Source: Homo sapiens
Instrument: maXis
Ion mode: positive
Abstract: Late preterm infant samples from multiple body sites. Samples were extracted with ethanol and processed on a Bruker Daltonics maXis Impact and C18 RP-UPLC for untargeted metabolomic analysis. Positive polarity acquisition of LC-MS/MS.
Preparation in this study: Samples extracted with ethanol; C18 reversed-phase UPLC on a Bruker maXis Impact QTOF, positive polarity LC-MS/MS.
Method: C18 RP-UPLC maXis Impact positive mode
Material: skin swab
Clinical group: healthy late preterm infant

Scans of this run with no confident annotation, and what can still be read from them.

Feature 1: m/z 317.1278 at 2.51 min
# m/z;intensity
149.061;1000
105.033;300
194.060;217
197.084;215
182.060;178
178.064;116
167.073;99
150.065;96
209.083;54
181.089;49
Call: Likely Diethylene glycol dibenzoate, O=C(OCCOCCOC(=O)c1ccccc1)c1ccccc1 (C18H18O5, [M+H]+). What was isolated is the M+2 isotope of that ion. (p = 0.75)

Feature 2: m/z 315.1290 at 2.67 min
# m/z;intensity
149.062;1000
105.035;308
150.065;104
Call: Ranked ion formulas (unconfirmed): C16H19N4OS+ (score 0.12, explains 94%). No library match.

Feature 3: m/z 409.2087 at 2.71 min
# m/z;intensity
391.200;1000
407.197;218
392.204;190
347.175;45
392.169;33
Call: Losses from the precursor: H2O to 391.200. Ranked ion formulas (unconfirmed): C19H29N4O6+ (score 0.28, explains 100%). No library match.

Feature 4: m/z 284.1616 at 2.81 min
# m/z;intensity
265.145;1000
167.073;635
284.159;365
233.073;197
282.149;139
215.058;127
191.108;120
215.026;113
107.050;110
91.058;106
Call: Ranked ion formulas (unconfirmed): C18H22NO2+ (score 0.18, explains 57%). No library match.

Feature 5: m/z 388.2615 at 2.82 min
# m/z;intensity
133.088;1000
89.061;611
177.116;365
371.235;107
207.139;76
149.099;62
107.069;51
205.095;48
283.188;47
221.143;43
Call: Losses from the precursor: NH3 to 371.235. Small ions: 107.069 C4H11O3+, 89.061 C4H9O2+. Formula: undetermined. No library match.

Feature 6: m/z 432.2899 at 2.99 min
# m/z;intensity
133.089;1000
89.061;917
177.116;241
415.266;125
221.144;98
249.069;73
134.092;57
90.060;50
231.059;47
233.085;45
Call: Ion formula probably C24H38N3O4+. A better scan would help confirm this. (p = 0.69)

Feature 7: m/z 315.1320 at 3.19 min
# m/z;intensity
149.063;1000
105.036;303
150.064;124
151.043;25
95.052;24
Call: Ion formula probably C16H24ClO4+. This ion alone may not settle the call. Much of the strong signal is not assigned to this ion.

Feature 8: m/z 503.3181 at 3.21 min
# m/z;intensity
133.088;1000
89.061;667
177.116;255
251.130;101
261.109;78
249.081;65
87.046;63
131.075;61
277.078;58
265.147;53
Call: Small ions: 89.061 C4H9O2+, 87.046 C4H7O2+. Formula: undetermined. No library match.

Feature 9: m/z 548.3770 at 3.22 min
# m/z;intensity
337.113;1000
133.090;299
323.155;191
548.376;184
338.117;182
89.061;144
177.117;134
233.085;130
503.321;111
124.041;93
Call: Losses from the precursor: C2H7N to 503.321. Small ions: 89.061 C4H9O2+. Formula: undetermined. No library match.

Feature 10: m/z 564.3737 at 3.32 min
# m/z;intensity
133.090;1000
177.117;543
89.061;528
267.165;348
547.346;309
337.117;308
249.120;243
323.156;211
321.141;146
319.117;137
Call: Losses from the precursor: NH3 to 547.346. Small ions: 89.061 C4H9O2+. Ranked ion formulas (unconfirmed): C28H54NO10+ (score 0.50, explains 86%). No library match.

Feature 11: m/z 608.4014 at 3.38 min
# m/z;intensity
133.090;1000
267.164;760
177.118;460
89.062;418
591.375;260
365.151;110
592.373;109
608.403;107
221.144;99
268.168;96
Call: Losses from the precursor: NH3 to 591.375. Formula: undetermined. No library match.

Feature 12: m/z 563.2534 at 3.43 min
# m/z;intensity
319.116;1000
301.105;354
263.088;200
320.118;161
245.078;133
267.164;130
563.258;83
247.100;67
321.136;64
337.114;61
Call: Ranked ion formulas (unconfirmed): C26H45O9P2+ (score 0.21, explains 100%). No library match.

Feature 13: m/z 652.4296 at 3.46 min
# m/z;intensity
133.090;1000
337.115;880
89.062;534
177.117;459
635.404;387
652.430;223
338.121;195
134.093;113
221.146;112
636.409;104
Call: Losses from the precursor: NH3 to 635.404. Small ions: 89.062 C4H9O2+. Formula: undetermined. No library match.

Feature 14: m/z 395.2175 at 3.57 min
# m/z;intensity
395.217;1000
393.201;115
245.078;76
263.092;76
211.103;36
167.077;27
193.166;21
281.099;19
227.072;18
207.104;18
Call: Formula: undetermined. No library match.

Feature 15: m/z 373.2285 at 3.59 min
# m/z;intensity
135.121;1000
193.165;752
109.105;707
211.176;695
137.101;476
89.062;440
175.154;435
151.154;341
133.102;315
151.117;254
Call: Losses from the precursor: C6H10O5 to 211.176, C6H12O6 to 193.165. Formula: undetermined. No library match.

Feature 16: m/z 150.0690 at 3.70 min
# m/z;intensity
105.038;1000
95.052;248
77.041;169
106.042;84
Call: Ranked ion formulas (unconfirmed): C4H12N3OS+ (score 0.28, explains 79%). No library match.

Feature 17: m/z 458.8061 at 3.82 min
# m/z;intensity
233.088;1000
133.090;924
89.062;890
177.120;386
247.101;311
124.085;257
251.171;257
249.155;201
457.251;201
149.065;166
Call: Formula: undetermined. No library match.

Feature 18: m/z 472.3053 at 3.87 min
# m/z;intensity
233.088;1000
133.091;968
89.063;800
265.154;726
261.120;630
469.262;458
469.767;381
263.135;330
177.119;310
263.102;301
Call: Formula: undetermined. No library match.

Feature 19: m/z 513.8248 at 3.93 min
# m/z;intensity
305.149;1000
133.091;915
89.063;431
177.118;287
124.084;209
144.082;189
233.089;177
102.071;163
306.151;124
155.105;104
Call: Formula: undetermined. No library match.

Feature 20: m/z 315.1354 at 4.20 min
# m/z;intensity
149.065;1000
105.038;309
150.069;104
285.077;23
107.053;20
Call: Ion formula probably C16H24ClO4+. This ion alone may not settle the call. Much of the strong signal is not assigned to this ion.

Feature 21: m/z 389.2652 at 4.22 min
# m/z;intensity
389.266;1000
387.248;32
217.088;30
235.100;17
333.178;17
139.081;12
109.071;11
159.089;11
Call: The ion is C24H37O4+. A better scan would help confirm this.

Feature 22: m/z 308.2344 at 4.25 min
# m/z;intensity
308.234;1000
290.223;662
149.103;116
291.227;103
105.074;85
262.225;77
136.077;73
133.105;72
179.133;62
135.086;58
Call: Losses from the precursor: H2O to 290.223. Ranked ion formulas (unconfirmed): C17H30N3O2+ (score 0.49, explains 37%). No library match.

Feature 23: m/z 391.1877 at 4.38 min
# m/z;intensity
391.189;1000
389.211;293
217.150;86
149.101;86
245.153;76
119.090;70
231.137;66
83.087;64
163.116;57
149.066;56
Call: Small ions: 83.087 C6H11+. Formula: undetermined. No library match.

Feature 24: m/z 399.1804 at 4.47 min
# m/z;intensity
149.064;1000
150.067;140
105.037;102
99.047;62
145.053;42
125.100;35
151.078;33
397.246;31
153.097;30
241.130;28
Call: Ion formula probably C23H27O6+. A better scan would help confirm this. Much of the strong signal is not assigned to this ion.

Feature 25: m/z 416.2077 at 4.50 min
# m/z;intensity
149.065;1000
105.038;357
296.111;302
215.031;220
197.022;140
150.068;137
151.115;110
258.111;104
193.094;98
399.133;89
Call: Ion formula probably C23H30NO6+. This ion alone may not settle the call. Much of the strong signal is not assigned to this ion.

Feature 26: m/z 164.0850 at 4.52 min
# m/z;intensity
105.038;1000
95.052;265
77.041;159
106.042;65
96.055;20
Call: Ranked ion formulas (unconfirmed): C5H14N3OS+ (score 0.43, explains 74%). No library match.

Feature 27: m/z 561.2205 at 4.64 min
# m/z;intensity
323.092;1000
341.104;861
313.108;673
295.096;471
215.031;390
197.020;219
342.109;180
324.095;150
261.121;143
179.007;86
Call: Ranked ion formulas (unconfirmed): C31H33N2O8+ (score 0.08, explains 100%). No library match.

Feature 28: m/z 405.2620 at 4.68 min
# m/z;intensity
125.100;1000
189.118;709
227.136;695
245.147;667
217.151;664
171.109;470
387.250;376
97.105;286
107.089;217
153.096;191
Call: Ion formula probably C24H37O5+. A better scan would help confirm this. Much of the strong signal is not assigned to this ion.

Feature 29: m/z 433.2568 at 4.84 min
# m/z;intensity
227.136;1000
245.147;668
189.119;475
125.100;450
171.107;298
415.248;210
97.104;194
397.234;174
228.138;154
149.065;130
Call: Losses from the precursor: H2O to 415.248, 2 H2O to 397.234. Formula: undetermined. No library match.

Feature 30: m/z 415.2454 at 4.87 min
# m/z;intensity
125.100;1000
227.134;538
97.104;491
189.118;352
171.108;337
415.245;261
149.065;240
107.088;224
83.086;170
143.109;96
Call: Ion formula probably C23H36NaO5+. This ion alone may not settle the call. Much of the strong signal is not assigned to this ion.
